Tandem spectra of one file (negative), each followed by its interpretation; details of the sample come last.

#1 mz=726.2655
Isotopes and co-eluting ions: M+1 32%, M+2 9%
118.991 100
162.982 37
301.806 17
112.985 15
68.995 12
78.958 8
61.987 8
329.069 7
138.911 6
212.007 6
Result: Unassigned. tR 233 s. Collision energy 40.

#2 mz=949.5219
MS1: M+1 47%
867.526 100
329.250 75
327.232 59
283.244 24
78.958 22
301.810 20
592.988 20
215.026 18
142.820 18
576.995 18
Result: Best ion formula, uncertain: C47H83O15P2-. A better scan would help confirm this. tR 233 s. Collision energy 40.

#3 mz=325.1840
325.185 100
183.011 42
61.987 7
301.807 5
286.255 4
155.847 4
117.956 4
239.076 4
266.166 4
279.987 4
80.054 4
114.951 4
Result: Ion formula C18H29O3S-; adduct and structure open. A better scan would help confirm this. tR 236 s. Collision energy 40.
Peaks: 183.011 C8H7O3S- | 325.185 C18H29O3S- precursor

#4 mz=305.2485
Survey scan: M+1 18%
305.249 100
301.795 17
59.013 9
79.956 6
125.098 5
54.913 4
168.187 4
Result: Best ion formula, uncertain: C20H33O2-. A better scan would help confirm this. tR 235 s. Collision energy 40.

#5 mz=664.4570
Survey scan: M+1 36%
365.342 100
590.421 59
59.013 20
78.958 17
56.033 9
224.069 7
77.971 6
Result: A weak lead: LPC 24:1, C32H64NO7P, [M+CH3COO]-. tR 227 s. Collision energy 40.
Peaks: 224.069 C7H15NO5P- | 365.342 C24H45O2-

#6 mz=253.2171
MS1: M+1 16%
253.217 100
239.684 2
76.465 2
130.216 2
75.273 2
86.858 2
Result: Best ion formula, uncertain: C16H29O2-. A better scan would help confirm this. tR 233 s. Collision energy 40.

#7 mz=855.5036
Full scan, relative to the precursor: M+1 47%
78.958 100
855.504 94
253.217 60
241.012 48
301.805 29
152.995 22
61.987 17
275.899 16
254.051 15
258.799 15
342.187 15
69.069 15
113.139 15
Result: Ion formula C45H76O13P-; adduct and structure open. tR 234 s. Collision energy 40.

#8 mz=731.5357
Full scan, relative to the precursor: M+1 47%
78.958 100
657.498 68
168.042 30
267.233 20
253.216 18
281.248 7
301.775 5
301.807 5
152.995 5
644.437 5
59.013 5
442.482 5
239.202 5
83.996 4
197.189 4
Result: Ion formula C39H76N2O8P-; adduct and structure open. tR 236 s. Collision energy 40.
Peaks: 152.995 C3H6O5P- | 168.042 C4H11NO4P- | 239.202 C15H27O2- | 253.216 C16H29O2- | 267.233 C17H31O2- | 281.248 C18H33O2- | 657.498 C36H70N2O6P- (C3H6O2 lost)

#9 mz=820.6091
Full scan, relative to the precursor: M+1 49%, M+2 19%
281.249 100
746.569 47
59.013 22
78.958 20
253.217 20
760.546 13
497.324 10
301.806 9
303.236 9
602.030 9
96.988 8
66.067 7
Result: A weak lead: PC 34:0, C42H84NO8P, [M+CH3COO]-. tR 239 s. Collision energy 40.
Peaks: 253.217 C16H29O2- | 281.249 C18H33O2- | 497.324 C24H50O8P- | 746.569 C41H81NO8P- (C3H6O2 lost) | 760.546 C41H79NO9P- (C3H8O lost)

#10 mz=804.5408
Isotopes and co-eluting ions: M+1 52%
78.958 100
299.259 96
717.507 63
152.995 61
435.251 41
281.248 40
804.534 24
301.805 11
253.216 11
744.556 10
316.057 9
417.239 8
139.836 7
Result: Ion formula C42H79NO11P-; adduct and structure open. tR 227 s. Collision energy 40.
Peaks: 152.995 C3H6O5P- | 253.216 C16H29O2- | 281.248 C18H33O2- | 299.259 C18H35O3- | 435.251 C21H40O7P- | 717.507 C39H74O9P- (C3H5NO2 lost) | 804.534 C42H79NO11P- precursor

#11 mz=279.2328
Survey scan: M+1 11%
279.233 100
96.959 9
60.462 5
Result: Ion formula C18H31O2-; adduct and structure open. A better scan would help confirm this. tR 233 s. Collision energy 40.

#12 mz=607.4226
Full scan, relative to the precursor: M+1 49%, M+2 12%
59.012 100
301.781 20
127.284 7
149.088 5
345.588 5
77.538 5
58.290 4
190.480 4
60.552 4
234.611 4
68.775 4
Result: Best ion formula, uncertain: C35H59O8-. tR 230 s. Collision energy 40.

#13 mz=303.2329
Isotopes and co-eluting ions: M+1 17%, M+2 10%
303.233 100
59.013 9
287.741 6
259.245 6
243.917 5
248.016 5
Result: Ion formula C20H31O2-; adduct and structure open. A better scan would help confirm this. tR 231 s. Collision energy 40.

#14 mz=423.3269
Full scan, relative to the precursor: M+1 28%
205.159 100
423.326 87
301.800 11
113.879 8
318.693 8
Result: Ion C29H43O2-, likely [M-H]- of C29H44O2; structure open. Class: Benzene and substituted derivatives. tR 225 s. Collision energy 40.
Candidates for C29H44O2 [M-H]-, with the chance of each: Antioxidant 702, CC(C)(C)c1cc(Cc2cc(C(C)(C)C)c(O)c(C(C)(C)C)c2)cc(C(C)(C)C)c1O, p=0.27 | CC(C)(C)c1cc(Cc2cc(C(C)(C)C)cc(C(C)(C)C)c2O)c(O)c(C(C)(C)C)c1, p=0.06 | CCCCCCCc1cc(C)cc(Cc2cc(C)cc(CCCCCCC)c2O)c1O, p=0.06 | other, p=0.61
Peaks: 205.159 C14H21O- | 423.326 C29H43O2- precursor

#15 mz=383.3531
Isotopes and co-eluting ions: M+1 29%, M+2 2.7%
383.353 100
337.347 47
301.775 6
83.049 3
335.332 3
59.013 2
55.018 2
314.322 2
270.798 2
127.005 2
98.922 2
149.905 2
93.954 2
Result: Ion formula C24H47O3-; adduct and structure open. Class: Fatty Acyls. A better scan would help confirm this. tR 227 s. Collision energy 40.
Peaks: 335.332 C23H43O- (CH4O2 lost) | 337.347 C23H45O- (CH2O2 lost) | 383.353 C24H47O3- precursor

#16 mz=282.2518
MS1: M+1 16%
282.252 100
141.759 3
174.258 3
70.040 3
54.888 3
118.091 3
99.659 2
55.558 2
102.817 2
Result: Best ion formula, uncertain: C18H33O2-. The selected precursor is its M+1 isotope peak. tR 228 s. Collision energy 40.

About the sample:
Source: Homo sapiens; Rickettsia parkeri
Mass spectrometer: Thermo Q Exactive HF hybrid Orbitrap
Sample: material: A549 cells; time: 4 days; treatment: Rickettsia parkeri infection; strain: A549
Dataset: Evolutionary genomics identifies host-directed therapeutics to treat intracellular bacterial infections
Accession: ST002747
